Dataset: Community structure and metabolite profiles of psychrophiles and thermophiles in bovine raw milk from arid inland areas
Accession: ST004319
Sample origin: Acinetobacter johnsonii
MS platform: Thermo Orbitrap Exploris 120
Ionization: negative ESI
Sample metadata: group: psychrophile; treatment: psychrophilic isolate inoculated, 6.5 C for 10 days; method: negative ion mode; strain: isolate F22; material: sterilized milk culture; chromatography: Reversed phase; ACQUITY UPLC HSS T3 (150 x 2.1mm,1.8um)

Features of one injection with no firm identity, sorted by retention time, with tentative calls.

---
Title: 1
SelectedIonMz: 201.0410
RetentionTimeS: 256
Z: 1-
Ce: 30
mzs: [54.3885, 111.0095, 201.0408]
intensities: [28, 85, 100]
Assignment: Ion formula C8H9O6-; adduct and structure open. A better scan would help confirm this. Confidence 0.95.
Possible structures for C8H10O6 [M-H]- (probability): Ethyl aconitate, CCOC(=O)C=C(CC(=O)O)C(=O)O: 12% | COC(=O)C1C2OC2C(O)C2OC21O: 5% | something else: 83%
Fragment ions: 201.0408 C8H9O6- (precursor) | 111.0095 C5H3O3- (C3H6O3 lost)

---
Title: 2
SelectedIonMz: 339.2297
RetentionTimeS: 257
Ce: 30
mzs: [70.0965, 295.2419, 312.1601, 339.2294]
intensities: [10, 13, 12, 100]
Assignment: Ion formula C18H31N2O4-; adduct and structure open. A better scan would help confirm this.

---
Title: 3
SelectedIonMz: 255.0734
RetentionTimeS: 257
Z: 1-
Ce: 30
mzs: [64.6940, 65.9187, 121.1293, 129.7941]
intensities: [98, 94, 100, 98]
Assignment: Best ion formula, uncertain: C8H15O9-. This ion alone may not settle the call.

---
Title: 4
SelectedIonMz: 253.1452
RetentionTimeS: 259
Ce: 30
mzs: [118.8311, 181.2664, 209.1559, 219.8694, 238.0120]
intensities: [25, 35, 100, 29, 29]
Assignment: Likely formula C14H22O4 ([M-H]-, ion C14H21O4-). Some main peaks are unassigned, so the spectrum may be mixed.

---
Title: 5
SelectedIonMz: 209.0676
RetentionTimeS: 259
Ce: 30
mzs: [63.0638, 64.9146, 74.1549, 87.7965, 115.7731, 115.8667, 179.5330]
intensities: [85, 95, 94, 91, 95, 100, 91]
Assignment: Best ion formula, uncertain: C7H13O7-. A better scan would help confirm this. Some main peaks are unassigned, so the spectrum may be mixed. The spectrum may be mixed.

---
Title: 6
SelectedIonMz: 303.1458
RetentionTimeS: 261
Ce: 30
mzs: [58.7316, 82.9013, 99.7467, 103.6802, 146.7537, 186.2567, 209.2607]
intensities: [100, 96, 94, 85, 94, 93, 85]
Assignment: Best ion formula, uncertain: C14H23O7-. A better scan would help confirm this. Some main peaks are unassigned, so the spectrum may be mixed.

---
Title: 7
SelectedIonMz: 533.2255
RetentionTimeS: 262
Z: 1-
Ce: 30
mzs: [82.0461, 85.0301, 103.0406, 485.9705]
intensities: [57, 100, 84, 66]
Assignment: Best ion formula, uncertain: C24H37O13-. Confidence 0.51.
Fragment ions: 103.0406 C4H7O3- | 85.0301 C4H5O2-

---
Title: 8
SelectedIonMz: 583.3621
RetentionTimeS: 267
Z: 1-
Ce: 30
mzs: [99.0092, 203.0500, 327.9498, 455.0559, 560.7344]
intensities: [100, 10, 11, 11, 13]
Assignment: Ranked ion formulas (unconfirmed): C28H56O10P- (score 0.58, explains 56%). Top candidate: [M-H]- of C28H57O10P.

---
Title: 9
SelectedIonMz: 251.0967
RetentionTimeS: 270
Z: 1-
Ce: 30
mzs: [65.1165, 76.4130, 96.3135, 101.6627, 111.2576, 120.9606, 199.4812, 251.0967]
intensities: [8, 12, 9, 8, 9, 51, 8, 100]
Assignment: Best ion formula, uncertain: C10H19O5S-. A better scan would help confirm this.

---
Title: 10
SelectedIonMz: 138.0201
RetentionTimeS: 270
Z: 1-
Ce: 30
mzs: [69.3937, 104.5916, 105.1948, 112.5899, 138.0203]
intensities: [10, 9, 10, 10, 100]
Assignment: Ion formula C6H4NO3-; adduct and structure open. A better scan would help confirm this.

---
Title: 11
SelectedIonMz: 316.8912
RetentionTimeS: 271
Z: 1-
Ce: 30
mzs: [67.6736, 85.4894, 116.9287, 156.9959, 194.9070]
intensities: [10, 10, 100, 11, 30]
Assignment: Reads as inorganic or metal-containing ion. A better scan would help confirm this. Confidence 0.78.

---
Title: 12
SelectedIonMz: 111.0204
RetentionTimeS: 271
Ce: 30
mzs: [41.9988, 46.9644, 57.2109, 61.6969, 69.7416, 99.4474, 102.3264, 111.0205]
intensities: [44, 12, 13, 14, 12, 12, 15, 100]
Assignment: Ion formula C4H3N2O2-; adduct and structure open. A better scan would help confirm this.

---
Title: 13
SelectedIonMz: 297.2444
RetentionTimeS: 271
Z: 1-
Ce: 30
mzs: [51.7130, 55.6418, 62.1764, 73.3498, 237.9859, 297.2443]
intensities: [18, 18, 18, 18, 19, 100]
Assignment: Best ion formula, uncertain: C18H33O3-. A better scan would help confirm this.

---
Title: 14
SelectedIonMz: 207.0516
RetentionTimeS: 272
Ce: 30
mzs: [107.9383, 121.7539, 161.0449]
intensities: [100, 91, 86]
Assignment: Ion formula C7H11O7-; adduct and structure open. A better scan would help confirm this. Some main peaks are unassigned, so the spectrum may be mixed.

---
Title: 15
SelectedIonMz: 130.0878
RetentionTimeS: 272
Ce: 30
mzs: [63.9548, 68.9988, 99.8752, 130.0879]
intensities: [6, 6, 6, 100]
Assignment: Likely formula C6H13NO2 ([M-H]-, ion C6H12NO2-).

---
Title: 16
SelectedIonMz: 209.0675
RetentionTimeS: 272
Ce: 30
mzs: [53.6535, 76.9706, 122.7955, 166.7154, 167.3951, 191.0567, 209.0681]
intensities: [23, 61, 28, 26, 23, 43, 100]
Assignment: Best ion formula, uncertain: C7H13O7-. A better scan would help confirm this. Some main peaks are unassigned, so the spectrum may be mixed.

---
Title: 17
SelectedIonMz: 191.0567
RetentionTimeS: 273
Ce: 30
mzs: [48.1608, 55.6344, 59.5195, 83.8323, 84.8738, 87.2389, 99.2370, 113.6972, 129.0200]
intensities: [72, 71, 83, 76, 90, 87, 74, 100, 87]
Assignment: Ion formula C7H11O6-; adduct and structure open. A better scan would help confirm this. Some main peaks are unassigned, so the spectrum may be mixed.

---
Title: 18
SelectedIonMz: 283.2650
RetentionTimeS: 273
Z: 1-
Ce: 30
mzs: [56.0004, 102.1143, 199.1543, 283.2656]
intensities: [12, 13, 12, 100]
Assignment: Ion formula C18H35O2-; adduct and structure open.

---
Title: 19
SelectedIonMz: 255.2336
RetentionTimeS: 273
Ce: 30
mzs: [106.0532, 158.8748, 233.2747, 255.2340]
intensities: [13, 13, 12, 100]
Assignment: Best ion formula, uncertain: C16H31O2-. The spectrum may be mixed.

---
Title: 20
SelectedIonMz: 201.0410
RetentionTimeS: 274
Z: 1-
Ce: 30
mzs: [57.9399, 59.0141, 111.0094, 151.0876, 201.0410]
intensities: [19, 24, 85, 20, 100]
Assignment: Likely formula C8H10O6 ([M-H]-, ion C8H9O6-). Confidence 0.70.
Possible structures for C8H10O6 [M-H]- (probability): [5-(2-hydroxyethyl)-2-oxo-1,3-dioxol-4-yl]methyl acetate, CC(=O)OCc1oc(=O)oc1CCO: 28% | 2-(1,2-dihydroxypropyl)-1,3-dioxepine-4,7-dione, CC(O)C(O)C1OC(=O)C=CC(=O)O1: 13% | 2-[2-(2-ethoxy-2-oxoethyl)-3-oxooxiran-2-yl]acetic acid, CCOC(=O)CC1(CC(=O)O)OC1=O: 10% | something else: 49%
Fragment ions: 201.0410 C8H9O6- (precursor) | 111.0094 C5H3O3- (C3H6O3 lost) | 59.0141 C2H3O2-

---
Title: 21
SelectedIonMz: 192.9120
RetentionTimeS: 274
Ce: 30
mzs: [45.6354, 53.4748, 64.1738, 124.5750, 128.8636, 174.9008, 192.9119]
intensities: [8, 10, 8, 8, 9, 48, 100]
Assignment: Reads as inorganic or metal-containing ion. A better scan would help confirm this. Confidence 0.78.

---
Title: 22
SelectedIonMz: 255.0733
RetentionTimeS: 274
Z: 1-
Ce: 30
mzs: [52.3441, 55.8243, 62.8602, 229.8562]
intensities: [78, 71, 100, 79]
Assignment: Best ion formula, uncertain: C8H15O9-. This ion alone may not settle the call.

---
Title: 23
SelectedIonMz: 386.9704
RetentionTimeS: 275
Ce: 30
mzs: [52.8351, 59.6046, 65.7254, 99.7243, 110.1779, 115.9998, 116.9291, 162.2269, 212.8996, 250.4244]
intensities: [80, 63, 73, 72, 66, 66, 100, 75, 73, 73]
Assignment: Reads as inorganic or metal-containing ion. A better scan would help confirm this. Confidence 0.78.

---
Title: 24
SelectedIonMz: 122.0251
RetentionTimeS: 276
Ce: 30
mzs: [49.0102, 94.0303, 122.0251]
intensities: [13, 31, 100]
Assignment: Likely formula C6H5NO2 ([M-H]-, ion C6H4NO2-). A better scan would help confirm this. Confidence 0.76.
Possible structures for C6H5NO2 [M-H]- (probability): 5-iminocyclohex-3-ene-1,2-dione, N=C1C=CC(=O)C(=O)C1: 14% | 5-hydroxypyridine-2-carbaldehyde, O=Cc1ccc(O)cn1: 3% | something else: 83%
Fragment ions: 122.0251 C6H4NO2- (precursor) | 94.0303 C5H4NO- (CO lost)

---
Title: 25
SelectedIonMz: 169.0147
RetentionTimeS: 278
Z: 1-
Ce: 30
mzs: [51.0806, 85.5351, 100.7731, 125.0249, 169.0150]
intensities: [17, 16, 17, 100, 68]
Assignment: Likely formula C7H6O5 ([M-H]-, ion C7H5O5-). A better scan would help confirm this. Confidence 0.92.
Possible structures for C7H6O5 [M-H]- (probability): Gallic acid, O=C(O)c1cc(O)c(O)c(O)c1: 30% | Phloroglucinol carboxylic acid, O=C(O)c1c(O)cc(O)cc1O: 21% | 4-hydroxy-2-methyl-6-oxopyran-3-carboxylic acid, Cc1oc(=O)cc(O)c1C(=O)O: 5% | 2,3,5-Trihydroxybenzoic acid, O=C(O)c1cc(O)cc(O)c1O: 3% | something else: 41%
Fragment ions: 169.0150 C7H5O5- (precursor) | 125.0249 C6H5O3- (CO2 lost)
